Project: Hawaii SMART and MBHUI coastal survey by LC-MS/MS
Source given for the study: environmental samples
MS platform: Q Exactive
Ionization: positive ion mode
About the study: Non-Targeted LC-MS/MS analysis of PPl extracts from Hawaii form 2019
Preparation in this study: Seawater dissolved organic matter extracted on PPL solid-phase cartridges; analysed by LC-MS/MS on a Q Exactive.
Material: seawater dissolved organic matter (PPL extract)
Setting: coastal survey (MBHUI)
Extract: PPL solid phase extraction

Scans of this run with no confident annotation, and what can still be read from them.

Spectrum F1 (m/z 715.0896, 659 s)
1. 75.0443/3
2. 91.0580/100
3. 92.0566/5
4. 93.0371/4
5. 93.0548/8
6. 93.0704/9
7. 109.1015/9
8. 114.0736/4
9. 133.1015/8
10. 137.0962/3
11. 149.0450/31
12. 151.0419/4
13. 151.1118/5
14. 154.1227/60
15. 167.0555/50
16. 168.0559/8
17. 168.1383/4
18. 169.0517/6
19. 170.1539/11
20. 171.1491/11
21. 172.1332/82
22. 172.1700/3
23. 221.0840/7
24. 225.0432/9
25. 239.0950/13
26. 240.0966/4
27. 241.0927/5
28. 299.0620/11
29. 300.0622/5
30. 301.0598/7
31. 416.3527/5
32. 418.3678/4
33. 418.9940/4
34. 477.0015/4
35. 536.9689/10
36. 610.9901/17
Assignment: Fragments with one fitting formula: 172.1332 C9H18NO2+, 171.1491 C9H19N2O+, 170.1539 C10H20NO+, 169.0517 C9H5N4+, 154.1227 C9H16NO+, 149.0450 C5H9O5+, 133.1015 C10H13+, 109.1015 C8H13+, 93.0704 C7H9+, 93.0548 C3H9O3+. No confident formula. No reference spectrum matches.

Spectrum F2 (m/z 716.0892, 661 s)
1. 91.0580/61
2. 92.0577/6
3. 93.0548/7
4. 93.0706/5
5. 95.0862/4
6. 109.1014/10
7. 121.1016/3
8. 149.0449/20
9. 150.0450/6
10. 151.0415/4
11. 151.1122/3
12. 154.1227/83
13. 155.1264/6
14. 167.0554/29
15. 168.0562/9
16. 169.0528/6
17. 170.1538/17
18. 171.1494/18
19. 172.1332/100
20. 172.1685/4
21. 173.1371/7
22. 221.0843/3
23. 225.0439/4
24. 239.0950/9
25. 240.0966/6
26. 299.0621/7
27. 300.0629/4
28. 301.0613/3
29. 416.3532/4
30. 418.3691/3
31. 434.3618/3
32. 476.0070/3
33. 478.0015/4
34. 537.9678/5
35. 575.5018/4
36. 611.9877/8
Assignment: Fragments with one fitting formula: 172.1332 C9H18NO2+, 171.1494 C9H19N2O+, 154.1227 C9H16NO+, 149.0449 C5H9O5+, 109.1014 C8H13+, 93.0548 C3H9O3+. No confident formula. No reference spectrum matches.

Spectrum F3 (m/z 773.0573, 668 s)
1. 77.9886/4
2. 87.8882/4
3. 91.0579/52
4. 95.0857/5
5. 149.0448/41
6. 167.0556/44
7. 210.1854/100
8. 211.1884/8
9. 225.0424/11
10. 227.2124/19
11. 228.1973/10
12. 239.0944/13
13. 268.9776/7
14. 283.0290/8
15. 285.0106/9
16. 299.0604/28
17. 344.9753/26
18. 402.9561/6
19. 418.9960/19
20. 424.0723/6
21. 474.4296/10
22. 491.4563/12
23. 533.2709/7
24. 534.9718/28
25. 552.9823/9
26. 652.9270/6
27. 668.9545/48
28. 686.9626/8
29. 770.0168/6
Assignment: Fragments with one fitting formula: 149.0448 C5H9O5+, 95.0857 C7H11+. No confident formula. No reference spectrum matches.

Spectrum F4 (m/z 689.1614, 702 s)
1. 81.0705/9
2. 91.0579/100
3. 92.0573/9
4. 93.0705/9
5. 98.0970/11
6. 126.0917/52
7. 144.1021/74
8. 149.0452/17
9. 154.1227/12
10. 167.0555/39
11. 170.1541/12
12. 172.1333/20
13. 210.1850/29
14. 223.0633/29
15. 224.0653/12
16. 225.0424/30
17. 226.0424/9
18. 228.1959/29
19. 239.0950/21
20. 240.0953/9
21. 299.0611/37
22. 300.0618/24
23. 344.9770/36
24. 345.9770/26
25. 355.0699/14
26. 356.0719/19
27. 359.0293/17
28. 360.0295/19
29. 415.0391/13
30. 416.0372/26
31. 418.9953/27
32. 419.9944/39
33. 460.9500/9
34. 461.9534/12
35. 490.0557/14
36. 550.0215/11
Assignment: Fragments with one fitting formula: 172.1333 C9H18NO2+, 170.1541 C10H20NO+, 154.1227 C9H16NO+, 149.0452 C5H9O5+, 144.1021 C7H14NO2+, 126.0917 C7H12NO+, 98.0970 C6H12N+, 93.0705 C7H9+, 81.0705 C6H9+. No confident formula. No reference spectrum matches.

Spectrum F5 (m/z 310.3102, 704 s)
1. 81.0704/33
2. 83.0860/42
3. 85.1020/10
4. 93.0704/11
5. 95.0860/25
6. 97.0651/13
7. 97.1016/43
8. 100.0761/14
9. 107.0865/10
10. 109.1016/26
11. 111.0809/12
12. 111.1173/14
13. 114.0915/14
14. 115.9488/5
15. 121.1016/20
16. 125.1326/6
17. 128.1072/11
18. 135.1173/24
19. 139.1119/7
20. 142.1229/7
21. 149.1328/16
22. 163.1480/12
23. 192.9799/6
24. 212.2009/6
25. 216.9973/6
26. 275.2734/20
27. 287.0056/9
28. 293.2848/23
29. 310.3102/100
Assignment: Ion C20H40NO+, likely [M+H]+ of C20H39NO; structure open. Confidence 0.80.
Peaks: 310.3102 precursor; 293.2848 C20H37O+ (NH3 lost); 275.2734 C20H35+ (H2O + NH3 lost); 212.2009 C13H26NO+ (C7H14 lost); 163.1480 C12H19+; 149.1328 C11H17+; 142.1229 C8H16NO+; 139.1119 C9H15O+; 135.1173 C10H15+; 128.1072 C7H14NO+; 125.1326 C9H17+; 121.1016 C9H13+; 114.0915 C6H12NO+; 111.1173 C8H15+; 111.0809 C7H11O+; 109.1016 C8H13+; 107.0865 C8H11+; 100.0761 C5H10NO+; 97.1016 C7H13+; 97.0651 C6H9O+; 95.0860 C7H11+; 93.0704 C7H9+; 85.1020 C6H13+; 83.0860 C6H11+; 81.0704 C6H9+

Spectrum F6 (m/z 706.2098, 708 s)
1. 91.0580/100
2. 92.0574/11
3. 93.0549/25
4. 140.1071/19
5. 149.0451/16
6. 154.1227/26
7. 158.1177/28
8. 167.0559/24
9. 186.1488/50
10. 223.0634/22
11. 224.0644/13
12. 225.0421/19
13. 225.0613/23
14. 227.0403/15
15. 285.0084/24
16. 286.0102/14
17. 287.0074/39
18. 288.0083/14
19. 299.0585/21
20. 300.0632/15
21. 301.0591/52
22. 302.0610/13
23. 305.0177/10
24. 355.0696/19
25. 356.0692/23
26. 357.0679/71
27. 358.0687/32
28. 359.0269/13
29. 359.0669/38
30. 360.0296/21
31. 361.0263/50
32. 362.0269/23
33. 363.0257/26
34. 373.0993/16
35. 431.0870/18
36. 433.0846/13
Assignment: Fragments with one fitting formula: 158.1177 C8H16NO2+, 154.1227 C9H16NO+, 149.0451 C5H9O5+, 140.1071 C8H14NO+, 93.0549 C3H9O3+. No confident formula. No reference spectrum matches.

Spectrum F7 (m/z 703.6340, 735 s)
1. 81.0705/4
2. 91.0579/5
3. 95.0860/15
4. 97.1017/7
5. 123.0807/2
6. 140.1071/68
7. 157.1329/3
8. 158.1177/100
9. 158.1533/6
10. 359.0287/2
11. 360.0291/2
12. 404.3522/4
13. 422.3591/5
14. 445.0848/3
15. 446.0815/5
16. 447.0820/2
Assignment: Ion formula probably C44H83N2O4+. This ion alone may not settle the call. Confidence 0.58.
Peaks: 158.1177 C8H16NO2+; 140.1071 C8H14NO+; 97.1017 C7H13+; 95.0860 C7H11+

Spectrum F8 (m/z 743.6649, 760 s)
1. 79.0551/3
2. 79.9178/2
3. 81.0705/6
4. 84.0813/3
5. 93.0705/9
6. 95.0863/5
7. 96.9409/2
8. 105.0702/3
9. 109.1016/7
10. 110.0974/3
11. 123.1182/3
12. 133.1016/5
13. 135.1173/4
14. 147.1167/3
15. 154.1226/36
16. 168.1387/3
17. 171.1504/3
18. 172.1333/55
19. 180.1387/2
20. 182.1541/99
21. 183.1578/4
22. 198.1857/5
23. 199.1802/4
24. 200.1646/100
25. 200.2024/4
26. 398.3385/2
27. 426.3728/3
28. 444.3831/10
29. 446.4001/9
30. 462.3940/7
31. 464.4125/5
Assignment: Fragments with one fitting formula: 172.1333 C9H18NO2+, 154.1226 C9H16NO+, 109.1016 C8H13+, 93.0705 C7H9+, 81.0705 C6H9+. Ranked ion formulas (unconfirmed): C47H87N2O4+ 0.48. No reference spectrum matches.

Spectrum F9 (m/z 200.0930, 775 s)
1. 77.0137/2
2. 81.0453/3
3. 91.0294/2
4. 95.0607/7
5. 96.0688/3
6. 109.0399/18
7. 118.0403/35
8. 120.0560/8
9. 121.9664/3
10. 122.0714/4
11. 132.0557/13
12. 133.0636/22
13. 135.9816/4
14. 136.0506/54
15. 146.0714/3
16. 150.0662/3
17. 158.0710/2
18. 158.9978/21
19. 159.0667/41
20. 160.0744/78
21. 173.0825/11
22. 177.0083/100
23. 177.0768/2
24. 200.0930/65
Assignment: The ion is C10H10N5+. A better scan would help confirm this. Confidence 0.91.
Peaks: 200.0930 precursor; 173.0825 C9H9N4+ (HCN lost); 160.0744 C8H8N4+•; 159.0667 C8H7N4+ (C2H3N lost); 133.0636 C7H7N3+•; 132.0557 C7H6N3+ (C3H4N2 lost); 122.0714 C6H8N3+ (C4H2N2 lost); 120.0560 C6H6N3+ (C4H4N2 lost); 118.0403 C6H4N3+ (C4H6N2 lost); 95.0607 C5H7N2+

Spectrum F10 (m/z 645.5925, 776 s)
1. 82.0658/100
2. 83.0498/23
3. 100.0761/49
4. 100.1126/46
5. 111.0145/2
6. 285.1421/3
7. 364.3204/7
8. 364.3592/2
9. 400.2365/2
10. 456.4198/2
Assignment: Ion formula probably C41H77N2O3+. Confidence 0.57.
Peaks: 100.1126 C6H14N+; 100.0761 C5H10NO+; 83.0498 C5H7O+; 82.0658 C5H8N+
Ranked candidates for C41H76N2O3 [M+H]+: CCCCCCCCC=CCCCCCCCC(=O)NC(CCC(C)=O)NC(=O)CCCCCCCC=CCCCCCCCC (in silico), p=0.14; not listed, p=0.86

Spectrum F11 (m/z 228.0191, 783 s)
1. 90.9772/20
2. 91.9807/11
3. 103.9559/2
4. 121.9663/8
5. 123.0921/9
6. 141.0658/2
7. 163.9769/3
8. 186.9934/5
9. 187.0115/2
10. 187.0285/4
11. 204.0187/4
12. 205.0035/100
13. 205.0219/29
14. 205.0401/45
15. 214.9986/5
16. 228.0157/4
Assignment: Reads as iron adduct ion (FeC7H12N2O3+). Confidence 0.74.

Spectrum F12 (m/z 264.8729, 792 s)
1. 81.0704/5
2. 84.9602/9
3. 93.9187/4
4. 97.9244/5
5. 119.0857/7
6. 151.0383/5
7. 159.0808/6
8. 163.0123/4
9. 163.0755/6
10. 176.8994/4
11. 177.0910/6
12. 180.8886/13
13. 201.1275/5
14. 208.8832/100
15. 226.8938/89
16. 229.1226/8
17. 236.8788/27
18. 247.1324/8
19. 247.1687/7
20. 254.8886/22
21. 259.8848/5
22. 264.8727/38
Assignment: Reads as inorganic or metal-containing ion. Confidence 0.80.
